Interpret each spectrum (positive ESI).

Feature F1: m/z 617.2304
strong (>30%): 199.0366 [C10H8NaO3+] 228.0757 [C12H13NaO3+•] 254.0787 [C13H13NNaO3+] 271.0815 [C12H15O7+] 272.0890 [C13H15NNaO4+] 302.0998 [C14H17NNaO5+] 320.1103 [C14H19NNaO6+]
medium (5-30%): 213.0523 [C11H10NaO3+] 270.0738 [C13H13NNaO4+] 321.1144
weak (<5%): 161.0576 [C8H10NaO2+] 255.0835 273.0919 303.1029
Best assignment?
Tentative composition C28H38N2NaO12+. It comes off at 2.2 min.

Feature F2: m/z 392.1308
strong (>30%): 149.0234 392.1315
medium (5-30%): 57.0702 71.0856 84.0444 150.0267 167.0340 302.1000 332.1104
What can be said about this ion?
Mass differences fit C2H4O2 to 332.1104. Fragments with one fitting formula: 84.0444 C4H6NO+, 71.0856 C5H11+, 57.0702 C4H9+. Ranked ion formulas (unconfirmed): C15H26N3O5S2+, score 0.40. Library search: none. It comes off at 2.2 min.

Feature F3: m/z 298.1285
strong (>30%): 176.0707 [C10H10NO2+] 208.0969 [C11H14NO3+ loss of C3H6O3]
medium (5-30%): 133.0650 [C9H9O+] 148.0394 [C8H6NO2+] 148.0757 [C9H10NO+] 158.0601 [C10H8NO+] 161.0599 [C10H9O2+] 161.0962 [C11H13O+] 189.0918 [C12H13O2+] 192.0656 [C10H10NO3+] 209.1003 280.1181 [C14H18NO5+ loss of H2O]
weak (<5%): 178.0862 220.0970
Identity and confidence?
Tentatively Triticone E, CCC=C1C=CC(=O)C(O)C12C(=O)N(OC)C(C)(O)C2O (C14H19NO6, [M+H]+). It comes off at 2.2 min.
Ranked candidates for C14H19NO6 [M+H]+: 0.53 Triticone E, CCC=C1C=CC(=O)C(O)C12C(=O)N(OC)C(C)(O)C2O; 0.47 something else

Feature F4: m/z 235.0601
strong (>30%): 189.0547 [C11H9O3+ loss of CH2O2] 217.0497 [C12H9O4+ loss of H2O]
medium (5-30%): 129.0700 [C10H9+] 174.0913 175.0755 189.0906 193.0495 [C10H9O4+ loss of C2H2O] 202.0866 203.0941 206.1176 207.1211 217.0830 218.0532 235.0598 [C12H11O5+ (precursor)]
Annotation?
Ion C12H11O5+, likely [M+H]+ of C12H10O5; structure open. This scan alone may not settle the call. It comes off at 2.3 min.

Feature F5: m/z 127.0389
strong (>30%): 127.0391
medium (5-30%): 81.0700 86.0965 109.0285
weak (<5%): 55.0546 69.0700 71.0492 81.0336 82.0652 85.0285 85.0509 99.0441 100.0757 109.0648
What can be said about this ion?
Mass differences fit H2O to 109.0285, C2H2O to 85.0285, CH2O2 to 81.0336. Fragments with one fitting formula: 109.0285 C6H5O2+, 99.0441 C5H7O2+, 85.0285 C4H5O2+, 81.0336 C5H5O+, 71.0492 C4H7O+, 55.0546 C4H7+. Formula: undetermined. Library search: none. It comes off at 2.3 min.

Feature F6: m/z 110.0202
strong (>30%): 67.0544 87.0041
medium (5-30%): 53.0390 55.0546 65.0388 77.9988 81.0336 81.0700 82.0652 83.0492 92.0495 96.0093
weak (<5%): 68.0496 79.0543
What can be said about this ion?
Fragments with one fitting formula: 65.0388 C5H5+. Formula: undetermined. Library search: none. It comes off at 2.3 min.

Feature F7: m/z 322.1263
strong (>30%): 211.0968 [C11H15O4+] 304.1155 [C14H19NNaO5+ loss of H2O] 322.1260 [C14H21NNaO6+ (precursor)]
medium (5-30%): 161.0589 [C10H9O2+] 179.0704 [C10H11O3+] 201.0759 [C9H13O5+] 212.1037 [C12H15NNaO+] 220.1330 [C13H18NO2+] 228.0996 [C12H15NNaO2+ loss of C2H6O4] 229.0471 272.0882 273.0972 274.1043 [C13H17NNaO4+ loss of CH4O2] 305.1192
What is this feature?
Ion C14H21NNaO6+, likely [M+Na]+ of C14H21NO6; structure open. It comes off at 2.3 min.

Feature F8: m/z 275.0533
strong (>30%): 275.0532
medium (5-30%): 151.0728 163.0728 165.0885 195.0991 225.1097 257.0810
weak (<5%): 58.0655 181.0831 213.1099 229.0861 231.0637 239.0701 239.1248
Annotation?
The ion is C12H12NaO6+. This ion alone may not settle the call. It comes off at 2.3 min.

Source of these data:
Species: Alternaria
Mass spectrometer: Q Exactive
Time: 3 weeks
Extract: ethyl acetate
Material: fungal culture extract
Method: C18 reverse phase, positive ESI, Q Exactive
Title: Chemical and Genetic Fungal Diversity
Keywords: LCMS, ALTERNARIA
